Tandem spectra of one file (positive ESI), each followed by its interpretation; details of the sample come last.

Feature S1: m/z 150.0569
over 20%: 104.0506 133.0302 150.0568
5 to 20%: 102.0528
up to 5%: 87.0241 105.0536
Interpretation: Precursor loses NH3 to 133.0302, CH2O2 to 104.0506, CH4S to 102.0528. No formula scored well. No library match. RT = 0.4 min

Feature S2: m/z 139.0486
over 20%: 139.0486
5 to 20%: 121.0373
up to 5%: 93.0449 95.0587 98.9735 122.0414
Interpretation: Precursor loses H2O to 121.0373, CO2 to 95.0587. No formula scored well. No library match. RT = 0.4 min

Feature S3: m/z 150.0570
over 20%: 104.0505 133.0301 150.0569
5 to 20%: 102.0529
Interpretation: Precursor loses NH3 to 133.0301, CH2O2 to 104.0505, CH4S to 102.0529. No formula scored well. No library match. RT = 0.3 min

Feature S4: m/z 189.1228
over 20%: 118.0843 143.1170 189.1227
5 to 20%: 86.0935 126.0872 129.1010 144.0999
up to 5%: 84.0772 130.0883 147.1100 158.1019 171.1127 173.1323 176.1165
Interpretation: Likely formula C8H16N2O3 ([M+H]+, ion C8H17N2O3+). RT = 0.4 min

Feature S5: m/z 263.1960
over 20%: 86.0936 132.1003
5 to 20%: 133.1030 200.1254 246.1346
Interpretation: Tentative composition C12H27N2O4+. A better scan would help confirm this. Some main peaks are unassigned, so the spectrum may be mixed. RT = 0.4 min

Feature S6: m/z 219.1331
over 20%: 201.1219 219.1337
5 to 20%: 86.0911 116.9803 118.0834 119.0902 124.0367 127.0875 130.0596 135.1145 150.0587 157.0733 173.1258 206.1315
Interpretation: Tentative composition C9H19N2O4+. RT = 0.5 min

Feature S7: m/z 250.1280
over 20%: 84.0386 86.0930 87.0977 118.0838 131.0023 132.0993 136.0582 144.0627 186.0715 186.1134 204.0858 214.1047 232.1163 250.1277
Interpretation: Ion formula C10H20NO6+; adduct and structure open. A better scan would help confirm this. RT = 0.5 min

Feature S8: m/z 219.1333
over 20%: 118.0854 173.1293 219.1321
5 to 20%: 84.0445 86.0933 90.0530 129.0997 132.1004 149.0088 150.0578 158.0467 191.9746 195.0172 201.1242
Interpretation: Tentative composition C9H19N2O4+. RT = 0.5 min

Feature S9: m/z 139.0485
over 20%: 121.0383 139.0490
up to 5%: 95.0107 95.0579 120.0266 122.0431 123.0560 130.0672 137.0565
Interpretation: Precursor loses H2O to 121.0383, CO2 to 95.0579. No formula scored well. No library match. RT = 0.4 min

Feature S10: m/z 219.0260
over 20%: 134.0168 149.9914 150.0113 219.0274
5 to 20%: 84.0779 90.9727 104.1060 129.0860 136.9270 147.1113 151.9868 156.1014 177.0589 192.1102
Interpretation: Likely inorganic or metal-containing ion. A better scan would help confirm this. (p = 0.76). RT = 0.3 min

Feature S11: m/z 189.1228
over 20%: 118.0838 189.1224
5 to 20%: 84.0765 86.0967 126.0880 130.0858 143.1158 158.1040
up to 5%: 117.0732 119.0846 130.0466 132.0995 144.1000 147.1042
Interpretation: Ion formula C8H17N2O3+; adduct and structure open. A better scan would help confirm this. RT = 0.4 min

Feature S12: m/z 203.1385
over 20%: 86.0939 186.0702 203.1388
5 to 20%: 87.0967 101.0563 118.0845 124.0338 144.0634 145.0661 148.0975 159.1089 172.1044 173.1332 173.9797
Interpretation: Ion formula C9H19N2O3+; adduct and structure open. A better scan would help confirm this. RT = 0.5 min

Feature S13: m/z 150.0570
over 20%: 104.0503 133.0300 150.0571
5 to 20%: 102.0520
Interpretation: Precursor loses NH3 to 133.0300, CH2O2 to 104.0503. No formula scored well. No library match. RT = 0.3 min

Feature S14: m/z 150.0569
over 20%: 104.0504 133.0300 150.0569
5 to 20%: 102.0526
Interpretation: Precursor loses NH3 to 133.0300, CH2O2 to 104.0504, CH4S to 102.0526. No formula scored well. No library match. RT = 0.4 min

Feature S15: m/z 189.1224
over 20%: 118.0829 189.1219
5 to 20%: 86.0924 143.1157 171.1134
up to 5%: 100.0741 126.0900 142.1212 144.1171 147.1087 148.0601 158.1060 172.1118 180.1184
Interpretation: Likely formula C8H16N2O3 ([M+H]+, ion C8H17N2O3+). RT = 0.4 min

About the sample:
Sample origin: Mus musculus
Acquired on: maXis
Sample: health: NASH, HCC, no IgA; strain: C57Bl/6; genotype: Iga knockout; extract: ethanol-water (9:1); antibiotics: none; method: reverse phase C18, ESI positive, maXis Impact HD; treatment: high-fat diet; time: 11 months; material: feces
Data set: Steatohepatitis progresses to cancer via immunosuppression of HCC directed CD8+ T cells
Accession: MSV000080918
